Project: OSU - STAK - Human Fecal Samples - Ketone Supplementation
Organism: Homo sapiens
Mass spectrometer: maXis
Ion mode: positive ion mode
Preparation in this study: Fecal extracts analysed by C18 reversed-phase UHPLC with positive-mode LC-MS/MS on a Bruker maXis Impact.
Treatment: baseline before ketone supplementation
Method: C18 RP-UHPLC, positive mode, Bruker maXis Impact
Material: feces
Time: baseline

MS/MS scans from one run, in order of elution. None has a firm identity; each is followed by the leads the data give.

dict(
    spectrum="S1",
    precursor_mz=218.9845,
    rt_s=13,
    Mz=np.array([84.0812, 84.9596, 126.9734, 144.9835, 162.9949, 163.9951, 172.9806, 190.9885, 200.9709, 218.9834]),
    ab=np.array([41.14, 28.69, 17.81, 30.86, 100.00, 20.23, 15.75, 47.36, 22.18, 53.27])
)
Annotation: Reads as inorganic or metal-containing ion.

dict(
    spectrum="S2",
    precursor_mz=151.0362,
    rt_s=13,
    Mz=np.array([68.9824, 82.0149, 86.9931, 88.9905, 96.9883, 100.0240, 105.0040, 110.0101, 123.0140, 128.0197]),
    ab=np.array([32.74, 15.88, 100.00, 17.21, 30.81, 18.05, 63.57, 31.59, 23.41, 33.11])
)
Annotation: Probably not a sample metabolite as such: magnesium adduct ion, MgC5H7N2O2+.

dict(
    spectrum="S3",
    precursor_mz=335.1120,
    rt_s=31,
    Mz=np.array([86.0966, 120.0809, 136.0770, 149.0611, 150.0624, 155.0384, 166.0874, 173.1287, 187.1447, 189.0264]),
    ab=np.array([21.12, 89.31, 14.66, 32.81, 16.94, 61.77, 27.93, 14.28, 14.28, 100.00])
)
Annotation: Small ions: 136.0770 C8H10NO+, 120.0809 C8H10N+, 86.0966 C5H12N+.

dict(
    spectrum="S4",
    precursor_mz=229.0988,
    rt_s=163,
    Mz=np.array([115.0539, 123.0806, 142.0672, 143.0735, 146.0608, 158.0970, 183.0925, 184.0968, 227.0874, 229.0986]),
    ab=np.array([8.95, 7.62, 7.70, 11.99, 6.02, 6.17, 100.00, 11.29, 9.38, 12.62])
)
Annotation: Tentatively CC1=NC(C(=O)O)Cc2c1[nH]c1ccccc21 (C13H12N2O2, [M+H]+).
Peak formulas, by exact mass: 115.0539 C9H7+; 146.0608 C9H8NO+ (loss of C4H5NO); 158.0970 C11H12N+ (loss of C2HNO2); 183.0925 C12H11N2+ (loss of CH2O2); 229.0986 C13H13N2O2+ (precursor)
Candidates for C13H12N2O2 [M+H]+, with the chance of each: CC1=NC(C(=O)O)Cc2c1[nH]c1ccccc21 (0.70); other (0.30)

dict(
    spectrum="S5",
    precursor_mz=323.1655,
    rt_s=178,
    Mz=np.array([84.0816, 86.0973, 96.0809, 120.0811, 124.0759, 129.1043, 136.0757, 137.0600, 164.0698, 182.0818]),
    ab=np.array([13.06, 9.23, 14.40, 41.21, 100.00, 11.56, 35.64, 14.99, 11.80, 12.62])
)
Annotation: Small ions: 120.0811 C8H10N+, 96.0809 C6H10N+, 86.0973 C5H12N+, 84.0816 C5H10N+.

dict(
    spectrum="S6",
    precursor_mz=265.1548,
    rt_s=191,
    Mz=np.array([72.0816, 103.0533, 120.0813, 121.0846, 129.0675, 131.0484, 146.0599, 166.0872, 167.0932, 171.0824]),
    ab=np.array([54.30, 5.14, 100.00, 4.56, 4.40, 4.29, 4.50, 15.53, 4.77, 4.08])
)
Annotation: C14H21N2O3+; most likely C14H20N2O3 as [M+H]+. No structure assigned.
Peak formulas, by exact mass: 72.0816 C4H10N+; 103.0533 C8H7+; 120.0813 C8H10N+; 129.0675 C5H9N2O2+; 131.0484 C9H7O+; 146.0599 C9H8NO+; 166.0872 C9H12NO2+ (loss of C5H9NO)
Candidates for C14H20N2O3 [M+H]+, with the chance of each: Valylphenylalanine, CC(C)C(N)C(=O)NC(Cc1ccccc1)C(=O)O (0.10); other (0.90)

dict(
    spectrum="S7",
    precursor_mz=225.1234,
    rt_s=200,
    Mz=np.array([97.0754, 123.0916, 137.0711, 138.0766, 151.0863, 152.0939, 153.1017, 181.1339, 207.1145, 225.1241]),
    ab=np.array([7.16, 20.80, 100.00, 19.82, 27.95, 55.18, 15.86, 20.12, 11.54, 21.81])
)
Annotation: Ion formula probably C11H17N2O3+. The call may need more than this one scan.
Peak formulas, by exact mass: 97.0754 C5H9N2+; 123.0916 C7H11N2+; 137.0711 C7H9N2O+ (loss of C4H8O2); 151.0863 C8H11N2O+ (loss of C3H6O2); 153.1017 C8H13N2O+ (loss of C3H4O2); 181.1339 C10H17N2O+ (loss of CO2); 207.1145 C11H15N2O2+ (loss of H2O); 225.1241 C11H17N2O3+ (precursor)

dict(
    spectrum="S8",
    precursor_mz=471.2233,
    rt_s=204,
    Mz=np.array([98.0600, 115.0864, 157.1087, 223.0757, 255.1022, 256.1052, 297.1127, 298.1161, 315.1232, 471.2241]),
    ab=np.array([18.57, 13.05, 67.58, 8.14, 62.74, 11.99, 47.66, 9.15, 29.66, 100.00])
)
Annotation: Small ions: 115.0864 C5H11N2O+. Ranked ion formulas (unconfirmed): C24H31N4O6+, score 0.31.

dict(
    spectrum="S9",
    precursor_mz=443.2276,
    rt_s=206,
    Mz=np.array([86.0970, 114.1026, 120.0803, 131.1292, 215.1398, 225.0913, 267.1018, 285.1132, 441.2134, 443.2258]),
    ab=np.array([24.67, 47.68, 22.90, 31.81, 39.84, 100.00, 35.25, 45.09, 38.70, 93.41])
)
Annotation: C23H31N4O5+; most likely C23H30N4O5 as [M+H]+. No structure assigned.
Peak formulas, by exact mass: 86.0970 C5H12N+; 114.1026 C5H12N3+; 120.0803 C8H10N+; 131.1292 C5H15N4+; 215.1398 C10H19N2O3+; 225.0913 C15H13O2+; 267.1018 C17H15O3+; 285.1132 C17H17O4+; 443.2258 C23H31N4O5+ (precursor)

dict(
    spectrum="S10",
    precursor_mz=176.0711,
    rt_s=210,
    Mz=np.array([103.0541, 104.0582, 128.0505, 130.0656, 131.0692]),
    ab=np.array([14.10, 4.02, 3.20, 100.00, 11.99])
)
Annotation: [M+H]+ of C10H9NO2, probably Indole-3-acetic acid, O=C(O)Cc1c[nH]c2ccccc12.
Peak formulas, by exact mass: 103.0541 C8H7+ (loss of C2H3NO2); 130.0656 C9H8N+ indolylmethyl (quinolinium)
Candidates for C10H9NO2 [M+H]+, with the chance of each: Indole-3-acetic acid, O=C(O)Cc1c[nH]c2ccccc12 (0.71); other (0.29)

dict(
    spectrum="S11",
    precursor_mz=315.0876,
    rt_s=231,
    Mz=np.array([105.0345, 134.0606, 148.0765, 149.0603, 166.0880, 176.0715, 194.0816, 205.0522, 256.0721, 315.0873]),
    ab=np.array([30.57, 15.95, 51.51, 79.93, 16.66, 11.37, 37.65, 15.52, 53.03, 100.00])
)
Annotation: Ion formula probably C17H15O6+. This scan alone may not settle the call.
Peak formulas, by exact mass: 105.0345 C7H5O+; 149.0603 C9H9O2+; 315.0873 C17H15O6+ (precursor)

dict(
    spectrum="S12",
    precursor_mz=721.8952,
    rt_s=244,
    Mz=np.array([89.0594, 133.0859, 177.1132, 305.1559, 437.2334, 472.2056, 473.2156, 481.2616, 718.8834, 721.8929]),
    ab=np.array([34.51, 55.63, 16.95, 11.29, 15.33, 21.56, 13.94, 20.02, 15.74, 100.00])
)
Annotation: Small ions: 89.0594 C4H9O2+.

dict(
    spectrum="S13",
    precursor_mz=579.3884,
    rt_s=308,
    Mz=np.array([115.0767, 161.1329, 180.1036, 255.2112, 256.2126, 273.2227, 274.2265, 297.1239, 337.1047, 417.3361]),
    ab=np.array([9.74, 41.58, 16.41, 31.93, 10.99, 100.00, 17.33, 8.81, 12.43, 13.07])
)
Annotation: Tentatively Timosaponin a1, CC1CCC2(OC1)OC1CC3C4CCC5CC(OC6OC(CO)C(O)C(O)C6O)CCC5(C)C4CCC3(C)C1C2C or a related isomer (C33H54O8, [M+H]+).
Peak formulas, by exact mass: 115.0767 C6H11O2+; 161.1329 C12H17+; 255.2112 C19H27+; 273.2227 C19H29O+; 417.3361 C27H45O3+
Candidates, with the chance of each: Timosaponin a1, CC1CCC2(OC1)OC1CC3C4CCC5CC(OC6OC(CO)C(O)C(O)C6O)CCC5(C)C4CCC3(C)C1C2C as [M+H]+ (0.10); Asparagoside B, CC(CCC1(O)OC2CC3C4CCC5CC(O)CCC5(C)C4CCC3(C)C2C1C)COC1OC(CO)C(O)C(O)C1O as [M+H-H2O]+ (0.07); other (0.83)

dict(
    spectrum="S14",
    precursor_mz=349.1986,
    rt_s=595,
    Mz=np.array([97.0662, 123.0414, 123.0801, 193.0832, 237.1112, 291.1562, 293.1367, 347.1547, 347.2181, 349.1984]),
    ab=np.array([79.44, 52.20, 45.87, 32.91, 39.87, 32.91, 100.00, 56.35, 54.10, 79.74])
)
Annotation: Ion formula probably C18H30NaO5+. The call may need more than this one scan.
Peak formulas, by exact mass: 97.0662 C6H9O+; 123.0414 C5H8NaO2+; 123.0801 C8H11O+; 193.0832 C9H14NaO3+; 291.1562 C15H24NaO4+ (loss of C3H6O); 293.1367 C14H22NaO5+ (loss of C4H8); 349.1984 C18H30NaO5+ (precursor)

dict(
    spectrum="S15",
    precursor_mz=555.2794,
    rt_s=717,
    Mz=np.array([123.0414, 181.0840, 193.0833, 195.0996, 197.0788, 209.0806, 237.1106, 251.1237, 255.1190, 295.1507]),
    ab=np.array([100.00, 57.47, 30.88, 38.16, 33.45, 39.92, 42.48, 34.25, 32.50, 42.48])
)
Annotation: Ranked ion formulas (unconfirmed): C26H44NaO11+, score 0.10.
